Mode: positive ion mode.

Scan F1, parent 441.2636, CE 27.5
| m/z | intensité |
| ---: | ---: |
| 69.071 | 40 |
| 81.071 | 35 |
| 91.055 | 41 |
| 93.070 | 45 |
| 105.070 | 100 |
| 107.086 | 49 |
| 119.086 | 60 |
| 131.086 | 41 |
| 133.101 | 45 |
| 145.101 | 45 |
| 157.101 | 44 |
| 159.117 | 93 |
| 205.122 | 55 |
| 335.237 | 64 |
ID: Best ion formula, uncertain: C27H37O5+. (p = 0.76).
Peaks:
  335.237 C24H31O+
  205.122 C13H17O2+
  159.117 C12H15+
  157.101 C12H13+
  145.101 C11H13+
  133.101 C10H13+
  131.086 C10H11+
  119.086 C9H11+
  107.086 C8H11+
  105.070 C8H9+
  93.070 C7H9+
  91.055 C7H7+
  81.071 C6H9+
  69.071 C5H9+

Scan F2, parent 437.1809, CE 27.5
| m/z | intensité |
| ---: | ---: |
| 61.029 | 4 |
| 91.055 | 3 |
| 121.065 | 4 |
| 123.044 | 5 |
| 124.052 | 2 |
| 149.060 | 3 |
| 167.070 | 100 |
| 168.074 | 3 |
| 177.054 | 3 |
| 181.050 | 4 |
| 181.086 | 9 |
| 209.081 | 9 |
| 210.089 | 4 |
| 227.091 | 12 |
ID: Ion C22H29O9+, likely [M+H]+ of C22H28O9; structure open. (p = 0.82).
Chance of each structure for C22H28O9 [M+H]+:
  COc1cc(C2OC(c3cc(OC)c(O)c(OC)c3)C(CO)C2CO)cc(OC)c1O (19%)
  none of these (81%)
Peaks:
  227.091 C11H15O5+
  209.081 C11H13O4+
  181.086 C10H13O3+
  167.070 C9H11O3+
  123.044 C7H7O2+
  61.029 C2H5O2+

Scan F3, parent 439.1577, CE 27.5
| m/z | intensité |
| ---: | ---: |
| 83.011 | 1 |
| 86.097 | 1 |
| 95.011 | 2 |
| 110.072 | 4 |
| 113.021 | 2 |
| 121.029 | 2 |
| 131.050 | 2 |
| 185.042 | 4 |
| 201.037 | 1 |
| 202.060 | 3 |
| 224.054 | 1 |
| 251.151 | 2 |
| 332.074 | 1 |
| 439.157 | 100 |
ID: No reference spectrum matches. No formula scored well. Low-mass fragments fit 110.072 C5H8N3+, 86.097 C5H12N+. Commonly read as 110.072 (histidine immonium), 86.097 (leucine or isoleucine immonium), though other structures fit.

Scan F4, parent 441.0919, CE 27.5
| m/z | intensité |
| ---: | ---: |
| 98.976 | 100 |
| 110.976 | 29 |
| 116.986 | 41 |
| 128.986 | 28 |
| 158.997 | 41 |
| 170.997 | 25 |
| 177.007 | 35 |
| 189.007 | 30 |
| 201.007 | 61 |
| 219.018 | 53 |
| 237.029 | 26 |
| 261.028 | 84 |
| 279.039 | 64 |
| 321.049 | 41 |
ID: Likely metal adduct ion. (p = 0.61).

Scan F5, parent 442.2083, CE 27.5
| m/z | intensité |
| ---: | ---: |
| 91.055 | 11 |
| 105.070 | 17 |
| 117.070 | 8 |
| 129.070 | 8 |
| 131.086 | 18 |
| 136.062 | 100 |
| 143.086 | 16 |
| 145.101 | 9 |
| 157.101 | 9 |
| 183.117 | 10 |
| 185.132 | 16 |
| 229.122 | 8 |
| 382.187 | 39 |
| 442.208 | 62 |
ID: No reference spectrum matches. Ranked ion formulas (unconfirmed): C22H28N5O5+, score 0.51. The first would be C22H27N5O5 as [M+H]+. If C22H28N5O5+: fragment formulas: 382.187 C20H24N5O3+, 229.122 C15H17O2+, 185.132 C14H17+, 183.117 C14H15+, 157.101 C12H13+, 145.101 C11H13+, 143.086 C11H11+, 136.062 C5H6N5+, 131.086 C10H11+, 129.070 C10H9+, 117.070 C9H9+, 105.070 C8H9+, 91.055 C7H7+. Mass differences fit C2H4O2 to 382.187.

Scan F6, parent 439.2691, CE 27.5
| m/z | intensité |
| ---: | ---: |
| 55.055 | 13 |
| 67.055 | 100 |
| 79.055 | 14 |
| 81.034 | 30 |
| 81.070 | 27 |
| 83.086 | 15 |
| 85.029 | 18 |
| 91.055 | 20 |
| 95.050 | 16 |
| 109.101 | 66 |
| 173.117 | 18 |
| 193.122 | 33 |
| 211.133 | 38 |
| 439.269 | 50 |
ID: Ion C24H39O7+, likely [M+H]+ of C24H38O7; structure open. (p = 0.75).
Peaks:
  439.269 C24H39O7+ precursor
  211.133 C12H19O3+
  193.122 C12H17O2+
  173.117 C9H17O3+
  109.101 C8H13+
  95.050 C6H7O+
  91.055 C7H7+
  85.029 C4H5O2+
  83.086 C6H11+
  81.070 C6H9+
  81.034 C5H5O+
  79.055 C6H7+
  67.055 C5H7+
  55.055 C4H7+

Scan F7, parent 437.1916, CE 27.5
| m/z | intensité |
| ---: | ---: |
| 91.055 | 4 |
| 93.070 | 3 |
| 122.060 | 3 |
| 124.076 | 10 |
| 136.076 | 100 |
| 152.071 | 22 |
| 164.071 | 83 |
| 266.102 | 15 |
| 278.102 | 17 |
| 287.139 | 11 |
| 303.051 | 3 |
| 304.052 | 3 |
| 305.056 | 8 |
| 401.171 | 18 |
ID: Ion C21H29N2O8+, likely [M+H]+ of C21H28N2O8; structure open. (p = 0.82).
Peaks:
  401.171 C21H25N2O6+
  287.139 C16H19N2O3+
  278.102 C14H16NO5+
  266.102 C13H16NO5+
  164.071 C9H10NO2+
  152.071 C8H10NO2+
  136.076 C8H10NO+
  124.076 C7H10NO+

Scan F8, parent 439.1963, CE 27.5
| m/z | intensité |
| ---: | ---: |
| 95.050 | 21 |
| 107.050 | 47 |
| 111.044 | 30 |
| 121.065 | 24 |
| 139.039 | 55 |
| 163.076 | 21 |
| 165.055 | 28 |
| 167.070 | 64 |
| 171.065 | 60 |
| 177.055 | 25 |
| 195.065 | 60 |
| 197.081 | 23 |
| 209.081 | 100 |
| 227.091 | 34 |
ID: Best ion formula, uncertain: C22H31O9+. (p = 0.67).
Peaks:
  227.091 C11H15O5+
  209.081 C11H13O4+
  197.081 C10H13O4+
  195.065 C10H11O4+
  177.055 C10H9O3+
  171.065 C8H11O4+
  167.070 C9H11O3+
  165.055 C9H9O3+
  163.076 C10H11O2+
  139.039 C7H7O3+
  121.065 C8H9O+
  111.044 C6H7O2+
  107.050 C7H7O+
  95.050 C6H7O+

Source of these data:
Study organism: Liriodendron chinense
Mass spectrometer: Q Exactive
Project: Reference metabolome of Liriodendron chinense, several tissues, redundant spectra removed
